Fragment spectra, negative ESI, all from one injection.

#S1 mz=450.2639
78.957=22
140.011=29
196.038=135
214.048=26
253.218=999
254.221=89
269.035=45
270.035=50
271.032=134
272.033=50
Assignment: Candidate ion formulas, none certain: C28H36NO4- 0.61; C21H41NO7P- 0.19. If right, neutral C28H37NO4, [M-H]-. RT 828 s. Energy setting: 30.

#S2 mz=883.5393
78.957=34
112.984=24
116.927=33
152.995=102
196.893=27
241.012=33
255.234=93
256.238=22
281.249=24
283.265=90
303.233=100 <C20H31O2->
409.313=35
410.315=21
473.198=29
518.198=999
519.065=26
519.200=131
529.227=28
532.213=160
533.221=942
534.225=125
588.774=24
656.758=25
883.531=42 <C55H71N4O6- precursor>
Assignment: Ion formula probably C55H71N4O6-. (p = 0.50). RT 831 s. Energy setting: 30.
Ranked candidates for C55H72N4O6 [M-H]-: Pheophytin-b, C=Cc1c(C)c2cc3nc(c4c5[nH]c(cc6nc(cc1[nH]2)C(C=O)=C6CC)c(C)c5C(=O)C4C(=O)OC)C(CCC(=O)OCC=C(C)CCCC(C)CCCC(C)CCCC(C)C)C3C, p=0.30 | C=CC1=C(C=O)c2cc3[nH]c(c4c5[nH]c(cc6nc(cc1n2)C(C)=C6CC)c(C)c5C(O)=C4C(=O)OC)C(CCC(=O)OCC=C(C)CCCC(C)CCCC(C)CCCC(C)C)C3C, p=0.04 | CC=C1C2=CC3=NC4=C(C5=NC(=CC6=NC(=CC(=N2)C1C)C(C(C)=O)=C6C)C(C)C5CCC(=O)OCC=C(C)CCCC(C)CCCC(C)CCCC(C)C)C(C(=O)OC)C(=O)C4=C3C, p=0.04 | not listed, p=0.62

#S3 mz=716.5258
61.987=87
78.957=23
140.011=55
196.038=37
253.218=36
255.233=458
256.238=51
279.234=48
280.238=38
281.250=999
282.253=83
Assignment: The ion is C39H75NO8P-. RT 813 s. Energy setting: 30.

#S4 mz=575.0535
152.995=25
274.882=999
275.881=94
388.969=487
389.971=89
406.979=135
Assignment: Likely inorganic or metal-containing ion. (p = 0.80). RT 814 s. Energy setting: 30.

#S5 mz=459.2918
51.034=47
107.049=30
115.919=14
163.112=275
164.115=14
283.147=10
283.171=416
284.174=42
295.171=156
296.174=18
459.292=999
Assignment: Unassigned. The spectrum may be mixed. RT 816 s. Energy setting: 30.

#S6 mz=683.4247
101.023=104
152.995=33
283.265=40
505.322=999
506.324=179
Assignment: Candidate ion formulas, none certain: C38H64ClO8- 0.18; C32H64N2O11P- 0.12. RT 840 s. Energy setting: 30.

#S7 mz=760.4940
55.954=31
59.012=56 <C2H3O2->
61.987=57
78.957=207 <O3P->
94.950=31
96.968=133 <H2O4P->
115.920=42
140.010=153 <C2H7NO4P->
152.994=225 <C3H6O5P->
196.037=125
229.196=52 <C17H25->
253.217=999 <C16H29O2->
254.221=73
255.233=318 <C16H31O2->
256.237=42
269.036=55
279.234=126
281.250=152
283.241=249 <C21H31->
295.264=43 <C19H35O2->
327.234=379
347.011=40
347.198=40
548.378=33
583.299=208
Assignment: Probably PE 38:7, C43H72NO8P, as [M-H]-. (p = 0.90). RT 814 s. Energy setting: 30.

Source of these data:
Species: Mus musculus
Acquired on: Thermo Q Exactive Orbitrap
Preparation in this study: 20 mg kidney homogenized in cold methanol with 2-chlorophenylalanine, filtered; HSS T3 reversed-phase UPLC, Q Exactive Orbitrap, positive and negative modes.
Study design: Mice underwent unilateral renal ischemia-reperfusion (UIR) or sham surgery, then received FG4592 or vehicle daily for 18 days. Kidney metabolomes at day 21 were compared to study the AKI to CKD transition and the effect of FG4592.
Time: day 21 after surgery
Strain: C57BL/6
Method: negative mode
Treatment: unilateral ischemia-reperfusion (UIR)
Material: kidney
Project: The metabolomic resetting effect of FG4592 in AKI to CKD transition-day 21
